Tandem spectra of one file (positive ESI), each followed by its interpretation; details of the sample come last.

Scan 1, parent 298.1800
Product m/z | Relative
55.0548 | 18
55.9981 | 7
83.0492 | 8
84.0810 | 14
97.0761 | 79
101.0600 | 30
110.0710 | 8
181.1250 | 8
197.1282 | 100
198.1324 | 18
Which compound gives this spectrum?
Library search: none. Formula: undetermined. Small ions: 110.0710 C5H8N3+, 101.0600 C5H9O2+, 97.0761 C5H9N2+, 84.0810 C5H10N+, 83.0492 C5H7O+, 55.0548 C4H7+. Retention 2.1 min.

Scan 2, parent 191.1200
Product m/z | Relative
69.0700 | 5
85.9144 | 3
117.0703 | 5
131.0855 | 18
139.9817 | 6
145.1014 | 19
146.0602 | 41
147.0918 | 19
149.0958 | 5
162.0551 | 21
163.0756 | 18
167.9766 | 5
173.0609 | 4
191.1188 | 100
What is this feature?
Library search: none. Formula: undetermined. Small ions: 147.0918 C9H11N2+, 145.1014 C11H13+, 117.0703 C9H9+, 69.0700 C5H9+. Retention 2.1 min.

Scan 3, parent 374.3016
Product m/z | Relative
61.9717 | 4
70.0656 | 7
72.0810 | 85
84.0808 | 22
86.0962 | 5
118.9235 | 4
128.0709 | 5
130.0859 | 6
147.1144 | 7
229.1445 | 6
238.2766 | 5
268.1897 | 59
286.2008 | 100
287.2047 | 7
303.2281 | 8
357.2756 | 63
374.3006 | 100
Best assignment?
Ion C19H40N3O4+, likely [M+H]+ of C19H39N3O4; structure open. Retention 2.1 min.
Assigned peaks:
m/z 374.3006 C19H40N3O4+ precursor
m/z 357.2756 C19H37N2O4+ loss of NH3
m/z 303.2281 C15H31N2O4+ loss of C4H9N
m/z 286.2008 C15H28NO4+ loss of C4H12N2
m/z 130.0859 C6H12NO2+
m/z 128.0709 C6H10NO2+
m/z 86.0962 C5H12N+
m/z 84.0808 C5H10N+
m/z 72.0810 C4H10N+
m/z 70.0656 C4H8N+
Chance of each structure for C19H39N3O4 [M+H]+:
NCCCCNCCCNC(=O)CCCCCCCC(=O)OCCCO (in silico): 9%
NCCCCNCCCNC(=O)CC(O)CCCCCCCCC(=O)O (in silico): 4%
something else: 87%

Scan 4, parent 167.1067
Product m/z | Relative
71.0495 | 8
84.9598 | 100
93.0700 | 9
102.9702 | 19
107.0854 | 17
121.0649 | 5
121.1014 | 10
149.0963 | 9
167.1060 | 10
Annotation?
Composition C10H15O2+; not identified further. Much of the strong signal is not assigned to this ion. Retention 2.1 min.

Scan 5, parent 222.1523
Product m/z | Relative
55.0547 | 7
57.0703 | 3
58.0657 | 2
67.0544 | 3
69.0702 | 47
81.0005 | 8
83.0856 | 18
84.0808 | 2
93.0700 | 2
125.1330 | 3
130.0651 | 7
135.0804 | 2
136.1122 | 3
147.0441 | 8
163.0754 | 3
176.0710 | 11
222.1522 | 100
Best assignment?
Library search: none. Tentative formulas, best first: C10H24NO2S+ 0.37. Small ions: 57.0703 C4H9+. Retention 2.1 min.

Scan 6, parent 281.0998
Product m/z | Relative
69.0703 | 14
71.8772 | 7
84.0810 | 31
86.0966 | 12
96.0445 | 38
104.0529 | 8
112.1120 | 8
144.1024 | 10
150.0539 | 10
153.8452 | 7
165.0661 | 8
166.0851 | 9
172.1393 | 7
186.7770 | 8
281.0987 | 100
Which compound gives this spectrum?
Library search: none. Formula: undetermined. Small ions: 144.1024 C7H14NO2+, 96.0445 C5H6NO+, 86.0966 C5H12N+, 84.0810 C5H10N+, 69.0703 C5H9+. Retention 2.1 min.

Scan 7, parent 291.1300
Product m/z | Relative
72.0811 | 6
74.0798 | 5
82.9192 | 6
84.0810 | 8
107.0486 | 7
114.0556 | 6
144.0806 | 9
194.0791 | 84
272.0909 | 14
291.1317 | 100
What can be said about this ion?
Ion formula probably C13H20N2NaO4+. A better scan would help confirm this. Retention 2.1 min.
Assigned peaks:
m/z 291.1317 C13H20N2NaO4+ precursor
m/z 194.0791 C8H13NNaO3+ loss of C5H7NO
m/z 144.0806 C10H10N+
m/z 114.0556 C5H8NO2+
m/z 107.0486 C7H7O+
m/z 84.0810 C5H10N+
m/z 72.0811 C4H10N+
Chance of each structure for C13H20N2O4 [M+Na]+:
CC(=O)N1CCCC(C(=O)N2CCCC2C(=O)O)C1: 14%
CC(=O)N1CCC(C(=O)N2CCCC2C(=O)O)CC1: 4%
something else: 82%

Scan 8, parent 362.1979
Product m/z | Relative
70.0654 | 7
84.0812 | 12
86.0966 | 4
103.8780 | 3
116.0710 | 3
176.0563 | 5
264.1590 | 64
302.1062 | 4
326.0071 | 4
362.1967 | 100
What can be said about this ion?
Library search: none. Formula: undetermined. Small ions: 116.0710 C5H10NO2+, 86.0966 C5H12N+, 84.0812 C5H10N+, 70.0654 C4H8N+. Retention 2.1 min.

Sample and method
Organism: Mus musculus
MS platform: Q Exactive
Treatment: BBS (control)
Time: surgery
Sleep: ad libitum
Material: stool
Extract: methanol-water (1:1)
Latitude and longitude as deposited: 42.06 N, 87.67 W
Method: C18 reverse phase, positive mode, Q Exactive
Strain: C57BL/6N
Dataset: ONR Primary - Stool
